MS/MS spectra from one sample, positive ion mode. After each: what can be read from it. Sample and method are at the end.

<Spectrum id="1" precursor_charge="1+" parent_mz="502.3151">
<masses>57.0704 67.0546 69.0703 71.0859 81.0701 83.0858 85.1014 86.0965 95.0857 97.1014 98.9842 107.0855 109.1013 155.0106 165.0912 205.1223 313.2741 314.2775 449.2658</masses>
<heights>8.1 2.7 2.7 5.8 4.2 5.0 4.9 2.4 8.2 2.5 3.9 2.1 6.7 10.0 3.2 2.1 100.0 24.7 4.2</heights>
<ion>"C4H9+" "" "" "C5H11+" "C6H9+" "C6H11+" "C6H13+" "" "C7H11+" "" "" "" "C8H13+" "C3H8O5P+" "" "" "C19H37O3+" "" "C22H42O7P+"</ion>
</Spectrum>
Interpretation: Probably LPG 16:0, C22H45O9P, as [M+NH4]+. (p = 0.74). RT 5.4 min.

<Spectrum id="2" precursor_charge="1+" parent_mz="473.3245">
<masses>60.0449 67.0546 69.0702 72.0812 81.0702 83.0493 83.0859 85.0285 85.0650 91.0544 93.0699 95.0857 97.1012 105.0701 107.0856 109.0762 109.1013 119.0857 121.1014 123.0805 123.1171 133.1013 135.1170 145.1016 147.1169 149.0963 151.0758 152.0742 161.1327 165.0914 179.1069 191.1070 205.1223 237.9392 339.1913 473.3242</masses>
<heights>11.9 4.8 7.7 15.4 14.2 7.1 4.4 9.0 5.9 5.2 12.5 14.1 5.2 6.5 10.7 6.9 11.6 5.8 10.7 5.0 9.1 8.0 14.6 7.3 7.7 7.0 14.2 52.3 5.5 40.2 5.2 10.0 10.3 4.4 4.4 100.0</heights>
<ion>"" "C5H7+" "C5H9+" "" "C6H9+" "C5H7O+" "C6H11+" "C4H5O2+" "C5H9O+" "C7H7+" "C7H9+" "C7H11+" "C7H13+" "C8H9+" "C8H11+" "" "C8H13+" "C9H11+" "" "C8H11O+" "C9H15+" "C10H13+" "C10H15+" "C11H13+" "C11H15+" "C10H13O+" "C9H11O2+" "" "C12H17+" "C10H13O2+" "C11H15O2+" "C12H15O2+" "C13H17O2+" "" "" "C27H46NaO5+ (precursor)"</ion>
</Spectrum>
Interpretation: Likely formula C27H46O5 ([M+Na]+, ion C27H46NaO5+). A better scan would help confirm this. (p = 0.85). RT 5.4 min.

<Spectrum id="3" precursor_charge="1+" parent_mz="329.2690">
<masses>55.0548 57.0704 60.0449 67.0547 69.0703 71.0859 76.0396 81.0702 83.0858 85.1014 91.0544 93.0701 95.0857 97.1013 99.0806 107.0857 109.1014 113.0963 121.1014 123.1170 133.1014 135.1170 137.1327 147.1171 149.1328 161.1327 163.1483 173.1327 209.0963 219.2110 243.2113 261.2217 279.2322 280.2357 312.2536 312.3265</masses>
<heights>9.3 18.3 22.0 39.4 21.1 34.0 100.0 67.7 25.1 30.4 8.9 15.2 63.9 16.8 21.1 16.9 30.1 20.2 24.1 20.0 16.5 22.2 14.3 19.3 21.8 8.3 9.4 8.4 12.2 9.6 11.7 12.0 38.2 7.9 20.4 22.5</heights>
<ion>"C4H7+" "C4H9+" "" "C5H7+" "C5H9+" "C5H11+" "" "C6H9+" "C6H11+" "C6H13+" "C7H7+" "C7H9+" "C7H11+" "C7H13+" "C6H11O+" "C8H11+" "C8H13+" "C7H13O+" "" "C9H15+" "C10H13+" "C10H15+" "C10H17+" "C11H15+" "C11H17+" "C12H17+" "C12H19+" "C13H17+" "" "C16H27+" "C18H27+" "C18H29O+" "C18H31O2+" "" "" ""</ion>
</Spectrum>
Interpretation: Ion formula C19H37O4+; adduct and structure open. Class: Fatty Acyls. (p = 1.00). RT 5.4 min.

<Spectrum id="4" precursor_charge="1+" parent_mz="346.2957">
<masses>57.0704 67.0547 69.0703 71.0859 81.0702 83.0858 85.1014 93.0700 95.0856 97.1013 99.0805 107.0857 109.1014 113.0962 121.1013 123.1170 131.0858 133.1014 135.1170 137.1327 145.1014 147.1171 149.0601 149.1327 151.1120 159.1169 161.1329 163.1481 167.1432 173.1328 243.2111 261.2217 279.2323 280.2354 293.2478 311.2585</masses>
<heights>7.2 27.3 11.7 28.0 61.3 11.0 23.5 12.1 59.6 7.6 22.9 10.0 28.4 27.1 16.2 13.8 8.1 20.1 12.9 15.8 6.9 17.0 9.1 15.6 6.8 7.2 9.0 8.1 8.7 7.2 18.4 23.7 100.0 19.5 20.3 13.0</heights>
<ion>"C4H9+" "C5H7+" "C5H9+" "C5H11+" "C6H9+" "C6H11+" "C6H13+" "C7H9+" "C7H11+" "C7H13+" "C6H11O+" "C8H11+" "C8H13+" "C7H13O+" "" "C9H15+" "C10H11+" "C10H13+" "C10H15+" "C10H17+" "C11H13+" "C11H15+" "" "C11H17+" "C10H15O+" "C12H15+" "C12H17+" "C12H19+" "C11H19O+" "C13H17+" "C18H27+" "C18H29O+" "C18H31O2+" "" "C19H33O2+" "C19H35O3+"</ion>
</Spectrum>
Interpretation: Tentatively the lipid FA 19:1;O2 (C19H36O4, [M+NH4]+). (p = 0.68). RT 5.4 min.

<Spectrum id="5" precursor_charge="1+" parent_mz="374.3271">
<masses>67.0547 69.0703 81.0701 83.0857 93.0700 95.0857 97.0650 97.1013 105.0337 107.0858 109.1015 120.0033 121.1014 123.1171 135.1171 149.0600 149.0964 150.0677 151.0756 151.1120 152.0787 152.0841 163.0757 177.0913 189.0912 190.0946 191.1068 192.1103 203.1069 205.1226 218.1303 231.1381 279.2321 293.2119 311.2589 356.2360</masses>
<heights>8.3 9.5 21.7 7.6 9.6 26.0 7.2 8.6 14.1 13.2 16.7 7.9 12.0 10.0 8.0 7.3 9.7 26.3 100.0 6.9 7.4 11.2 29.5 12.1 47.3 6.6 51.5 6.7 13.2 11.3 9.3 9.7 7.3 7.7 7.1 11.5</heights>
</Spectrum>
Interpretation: Tentative formulas, best first: C21H44NO4+ (score 0.74, explains 89%). Top candidate: [M+NH4]+ of C21H40O4. If C21H44NO4+: assigned ions: 311.2589 C19H35O3+, 279.2321 C18H31O2+, 151.1120 C10H15O+, 151.0756 C9H11O2+, 149.0964 C10H13O+, 135.1171 C10H15+, 123.1171 C9H15+, 109.1015 C8H13+, 107.0858 C8H11+, 105.0337 C7H5O+, 97.1013 C7H13+, 97.0650 C6H9O+, 95.0857 C7H11+, 93.0700 C7H9+, 83.0857 C6H11+, 81.0701 C6H9+, 69.0703 C5H9+, 67.0547 C5H7+. RT 5.4 min.

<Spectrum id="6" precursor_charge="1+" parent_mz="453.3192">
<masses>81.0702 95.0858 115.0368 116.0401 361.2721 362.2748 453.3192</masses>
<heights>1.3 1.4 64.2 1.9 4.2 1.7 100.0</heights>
<ion>"" "" "C3H8NaO3+" "" "C21H38NaO3+" "" "C24H46NaO6+ (precursor)"</ion>
</Spectrum>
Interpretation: Likely formula C24H46O6 ([M+Na]+, ion C24H46NaO6+). (p = 0.71). RT 5.4 min.

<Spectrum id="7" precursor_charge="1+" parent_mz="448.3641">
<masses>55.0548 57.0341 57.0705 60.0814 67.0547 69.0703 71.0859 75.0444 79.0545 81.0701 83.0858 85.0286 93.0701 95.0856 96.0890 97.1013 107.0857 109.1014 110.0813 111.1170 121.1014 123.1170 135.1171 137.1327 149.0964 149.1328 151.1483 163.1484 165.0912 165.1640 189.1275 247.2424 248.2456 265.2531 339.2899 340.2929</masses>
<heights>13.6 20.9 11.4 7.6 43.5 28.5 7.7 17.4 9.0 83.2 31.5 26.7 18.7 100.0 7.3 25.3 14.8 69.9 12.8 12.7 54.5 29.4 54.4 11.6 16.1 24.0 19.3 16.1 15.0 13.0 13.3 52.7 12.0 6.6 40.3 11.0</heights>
<ion>"C4H7+" "C3H5O+" "C4H9+" "" "C5H7+" "C5H9+" "C5H11+" "C3H7O2+" "C6H7+" "C6H9+" "C6H11+" "C4H5O2+" "C7H9+" "C7H11+" "" "C7H13+" "C8H11+" "C8H13+" "" "C8H15+" "" "C9H15+" "C10H15+" "C10H17+" "C10H13O+" "C11H17+" "C11H19+" "C12H19+" "C10H13O2+" "C12H21+" "C13H17O+" "" "" "" "C21H39O3+" ""</ion>
</Spectrum>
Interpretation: Tentative composition C24H50NO6+. (p = 0.68). RT 5.4 min.

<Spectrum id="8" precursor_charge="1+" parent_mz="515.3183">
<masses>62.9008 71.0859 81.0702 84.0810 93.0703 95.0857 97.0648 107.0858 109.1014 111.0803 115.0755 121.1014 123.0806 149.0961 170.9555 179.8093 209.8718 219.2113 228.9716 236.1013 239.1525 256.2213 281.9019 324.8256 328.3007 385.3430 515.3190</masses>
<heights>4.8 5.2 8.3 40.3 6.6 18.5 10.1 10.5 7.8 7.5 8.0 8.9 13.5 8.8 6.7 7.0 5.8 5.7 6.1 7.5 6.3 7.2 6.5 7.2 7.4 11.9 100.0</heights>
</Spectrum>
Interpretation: By mass alone: 149.0961 C10H13O+, 123.0806 C8H11O+, 115.0755 C6H11O2+, 111.0803 C7H11O+, 109.1014 C8H13+, 107.0858 C8H11+, 97.0648 C6H9O+, 95.0857 C7H11+, 93.0703 C7H9+, 84.0810 C5H10N+, 81.0702 C6H9+, 71.0859 C5H11+. Commonly read as 84.0810 (lysine or pipecolate immonium), though other structures fit. RT 5.4 min.

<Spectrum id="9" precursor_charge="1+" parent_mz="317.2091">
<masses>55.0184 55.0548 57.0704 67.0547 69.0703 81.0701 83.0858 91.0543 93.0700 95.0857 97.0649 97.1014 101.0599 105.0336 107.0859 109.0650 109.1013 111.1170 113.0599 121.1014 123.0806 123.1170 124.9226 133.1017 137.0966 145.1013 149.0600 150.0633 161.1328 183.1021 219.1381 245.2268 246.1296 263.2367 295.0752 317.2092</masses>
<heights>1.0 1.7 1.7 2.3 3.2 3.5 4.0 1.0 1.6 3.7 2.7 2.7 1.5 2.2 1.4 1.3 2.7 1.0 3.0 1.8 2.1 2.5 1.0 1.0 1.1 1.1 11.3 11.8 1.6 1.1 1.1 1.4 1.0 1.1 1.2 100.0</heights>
<ion>"C3H3O+" "C4H7+" "C4H9+" "C5H7+" "C5H9+" "C6H9+" "C6H11+" "C7H7+" "C7H9+" "C7H11+" "C6H9O+" "C7H13+" "C5H9O2+" "C7H5O+" "C8H11+" "C7H9O+" "C8H13+" "C8H15+" "C6H9O2+" "" "C8H11O+" "C9H15+" "" "C10H13+" "C9H13O+" "C11H13+" "C9H9O2+" "" "C12H17+" "C10H15O3+" "C14H19O2+" "" "" "" "" "C18H30NaO3+ (precursor)"</ion>
</Spectrum>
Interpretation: Ion formula C18H30NaO3+; adduct and structure open. Another ion of the same compound would help confirm this. (p = 0.96). RT 5.4 min.

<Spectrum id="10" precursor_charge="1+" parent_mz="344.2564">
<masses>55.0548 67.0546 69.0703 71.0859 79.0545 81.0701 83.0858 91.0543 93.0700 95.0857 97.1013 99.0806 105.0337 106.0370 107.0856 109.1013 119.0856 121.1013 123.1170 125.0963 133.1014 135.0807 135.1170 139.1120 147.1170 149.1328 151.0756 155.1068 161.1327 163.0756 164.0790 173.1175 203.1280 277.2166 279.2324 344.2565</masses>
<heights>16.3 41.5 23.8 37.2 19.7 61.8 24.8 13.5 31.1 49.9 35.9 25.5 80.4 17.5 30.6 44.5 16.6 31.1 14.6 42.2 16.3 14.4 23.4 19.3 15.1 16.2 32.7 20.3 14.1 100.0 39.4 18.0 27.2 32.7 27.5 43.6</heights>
<ion>"C4H7+" "C5H7+" "C5H9+" "C5H11+" "C6H7+" "C6H9+" "C6H11+" "C7H7+" "C7H9+" "C7H11+" "C7H13+" "C6H11O+" "C7H5O+" "" "C8H11+" "C8H13+" "C9H11+" "" "C9H15+" "C8H13O+" "C10H13+" "C9H11O+" "C10H15+" "C9H15O+" "C11H15+" "C11H17+" "C9H11O2+" "C9H15O2+" "C12H17+" "C10H11O2+" "" "" "" "C18H29O2+" "C18H31O2+" "C20H35NNaO2+ (precursor)"</ion>
</Spectrum>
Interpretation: Tentatively the lipid NAE 18:3 (C20H35NO2, [M+Na]+). Another ion of the same compound would help confirm this. (p = 0.51). RT 5.4 min.

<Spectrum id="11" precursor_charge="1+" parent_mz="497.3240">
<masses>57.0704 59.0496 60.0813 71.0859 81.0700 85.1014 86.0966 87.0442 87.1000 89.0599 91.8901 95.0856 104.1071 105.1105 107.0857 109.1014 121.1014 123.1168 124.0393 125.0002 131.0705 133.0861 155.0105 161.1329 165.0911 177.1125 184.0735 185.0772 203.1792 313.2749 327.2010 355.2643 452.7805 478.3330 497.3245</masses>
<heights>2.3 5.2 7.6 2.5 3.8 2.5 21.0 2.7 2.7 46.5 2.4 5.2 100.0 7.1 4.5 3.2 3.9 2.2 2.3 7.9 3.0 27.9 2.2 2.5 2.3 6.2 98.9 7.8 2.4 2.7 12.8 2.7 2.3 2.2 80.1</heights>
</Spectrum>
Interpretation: By mass alone: 133.0861 C6H13O3+, 104.1071 C5H14NO+, 95.0856 C7H11+, 89.0599 C4H9O2+, 86.0966 C5H12N+, 60.0813 C3H10N+, 59.0496 C3H7O+. Commonly read as 133.0861 (polyethylene glycol unit), 104.1071 (choline), 89.0599 (polyethylene glycol unit), though other structures fit. RT 5.4 min.

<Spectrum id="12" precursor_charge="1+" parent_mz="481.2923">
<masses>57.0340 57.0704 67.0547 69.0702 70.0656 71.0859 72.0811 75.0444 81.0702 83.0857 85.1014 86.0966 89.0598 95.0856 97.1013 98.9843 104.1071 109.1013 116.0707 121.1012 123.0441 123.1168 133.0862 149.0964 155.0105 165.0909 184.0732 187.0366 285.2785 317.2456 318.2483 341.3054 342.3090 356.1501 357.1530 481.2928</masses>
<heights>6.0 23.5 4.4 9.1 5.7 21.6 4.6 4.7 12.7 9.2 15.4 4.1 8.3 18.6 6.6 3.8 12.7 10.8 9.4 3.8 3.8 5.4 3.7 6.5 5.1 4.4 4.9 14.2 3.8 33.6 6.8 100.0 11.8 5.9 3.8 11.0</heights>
<ion>"C3H5O+" "C4H9+" "C5H7+" "C5H9+" "" "C5H11+" "" "C3H7O2+" "C6H9+" "C6H11+" "C6H13+" "" "C4H9O2+" "C7H11+" "C7H13+" "" "" "C8H13+" "" "" "" "C9H15+" "" "C10H13O+" "C3H8O5P+" "C10H13O2+" "" "C4H12O6P+" "" "" "" "C21H41O3+" "" "" "" "C23H46O8P+ (precursor)"</ion>
</Spectrum>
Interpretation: Tentatively the lipid LPG O-17:2 (C23H45O8P, [M+H]+). A better scan would help confirm this. (p = 0.52). RT 5.5 min.

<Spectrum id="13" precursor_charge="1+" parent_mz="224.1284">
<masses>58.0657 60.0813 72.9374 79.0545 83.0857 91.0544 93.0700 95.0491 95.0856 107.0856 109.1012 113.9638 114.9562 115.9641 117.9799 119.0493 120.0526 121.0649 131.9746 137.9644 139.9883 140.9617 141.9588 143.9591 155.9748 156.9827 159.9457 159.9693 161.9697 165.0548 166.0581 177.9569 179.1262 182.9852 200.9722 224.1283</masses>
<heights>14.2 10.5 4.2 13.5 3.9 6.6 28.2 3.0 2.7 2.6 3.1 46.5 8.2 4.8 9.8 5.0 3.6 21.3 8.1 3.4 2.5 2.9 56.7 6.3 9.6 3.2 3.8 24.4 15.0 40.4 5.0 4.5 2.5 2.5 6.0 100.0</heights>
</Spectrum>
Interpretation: Ion formula C12H18NO3+; adduct and structure open. RT 5.5 min.

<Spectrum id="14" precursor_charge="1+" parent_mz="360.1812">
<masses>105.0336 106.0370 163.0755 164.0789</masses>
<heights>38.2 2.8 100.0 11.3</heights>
<ion>"C7H5O+" "" "C10H11O2+" ""</ion>
</Spectrum>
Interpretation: Tentatively Di(propylene glycol) dibenzoate, CC(COCC(C)OC(=O)c1ccccc1)OC(=O)c1ccccc1 (C20H22O5, [M+NH4]+). (p = 0.63). RT 5.5 min.
Ranked candidates for C20H22O5 [M+NH4]+: Di(propylene glycol) dibenzoate, CC(COCC(C)OC(=O)c1ccccc1)OC(=O)c1ccccc1 (0.63) | 2-(2-benzoyloxypropoxy)propyl benzoate, CC(COC(=O)c1ccccc1)OCC(C)OC(=O)c1ccccc1 (0.14) | 2-(1-benzoyloxypropan-2-yloxy)propyl benzoate, CC(COC(=O)c1ccccc1)OC(C)COC(=O)c1ccccc1 (0.06) | 3-(3-benzoyloxypropoxy)propyl benzoate, O=C(OCCCOCCCOC(=O)c1ccccc1)c1ccccc1 (0.04) | none of these (0.13)

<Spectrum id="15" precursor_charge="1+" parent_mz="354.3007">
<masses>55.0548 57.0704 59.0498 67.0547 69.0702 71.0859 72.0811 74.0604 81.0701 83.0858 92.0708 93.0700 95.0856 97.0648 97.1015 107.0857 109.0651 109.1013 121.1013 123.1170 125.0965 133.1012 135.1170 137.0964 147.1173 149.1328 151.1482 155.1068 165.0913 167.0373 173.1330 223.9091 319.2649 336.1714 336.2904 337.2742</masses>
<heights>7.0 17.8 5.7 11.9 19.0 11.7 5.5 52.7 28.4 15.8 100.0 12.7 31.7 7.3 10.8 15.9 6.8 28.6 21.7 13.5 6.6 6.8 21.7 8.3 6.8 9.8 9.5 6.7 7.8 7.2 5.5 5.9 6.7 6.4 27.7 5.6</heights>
<ion>"C4H7+" "C4H9+" "C3H7O+" "C5H7+" "C5H9+" "C5H11+" "C4H10N+" "C3H8NO+" "C6H9+" "C6H11+" "C3H10NO2+" "C7H9+" "C7H11+" "C6H9O+" "C7H13+" "C8H11+" "C7H9O+" "C8H13+" "" "C9H15+" "C8H13O+" "C10H13+" "C10H15+" "C9H13O+" "C11H15+" "C11H17+" "C11H19+" "C9H15O2+" "C10H13O2+" "" "C13H17+" "" "" "" "C21H38NO2+" "C21H37O3+"</ion>
</Spectrum>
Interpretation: Tentatively the lipid FA 18:2 amide of serinol (C21H39NO3, [M+H]+). (p = 0.69). RT 5.5 min.

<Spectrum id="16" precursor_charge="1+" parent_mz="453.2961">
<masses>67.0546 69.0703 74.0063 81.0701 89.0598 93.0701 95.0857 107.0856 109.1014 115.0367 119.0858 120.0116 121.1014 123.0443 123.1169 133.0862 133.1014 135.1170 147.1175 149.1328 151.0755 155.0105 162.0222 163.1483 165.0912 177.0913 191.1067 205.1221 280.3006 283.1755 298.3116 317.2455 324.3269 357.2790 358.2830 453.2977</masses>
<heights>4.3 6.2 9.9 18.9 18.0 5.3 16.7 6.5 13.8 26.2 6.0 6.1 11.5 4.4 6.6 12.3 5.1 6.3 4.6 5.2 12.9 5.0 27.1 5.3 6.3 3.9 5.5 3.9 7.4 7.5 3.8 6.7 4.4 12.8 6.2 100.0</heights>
<ion>"C5H7+" "C5H9+" "" "C6H9+" "" "C7H9+" "C7H11+" "C8H11+" "C8H13+" "" "C9H11+" "" "" "C7H7O2+" "C9H15+" "" "C10H13+" "C10H15+" "C11H15+" "C11H17+" "C9H11O2+" "" "" "C12H19+" "C10H13O2+" "C11H13O2+" "C12H15O2+" "C13H17O2+" "C19H38N+" "" "" "" "" "" "" "C24H41N2O6+ (precursor)"</ion>
</Spectrum>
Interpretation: Tentative composition C24H41N2O6+. Another ion of the same compound would help confirm this. (p = 0.58). RT 5.5 min.

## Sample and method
Species: Mus musculus
Mass spectrometer: Q Exactive
Preparation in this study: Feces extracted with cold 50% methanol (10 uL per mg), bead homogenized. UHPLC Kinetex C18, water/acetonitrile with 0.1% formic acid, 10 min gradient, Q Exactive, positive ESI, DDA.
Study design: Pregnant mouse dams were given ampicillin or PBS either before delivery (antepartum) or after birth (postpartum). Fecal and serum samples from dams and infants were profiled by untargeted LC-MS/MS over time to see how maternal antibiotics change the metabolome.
Material: feces
Method: C18 positive mode DDA Q Exactive
Project: Maternal Infant Mouse Antibiotics
Keywords: antibiotics, milk
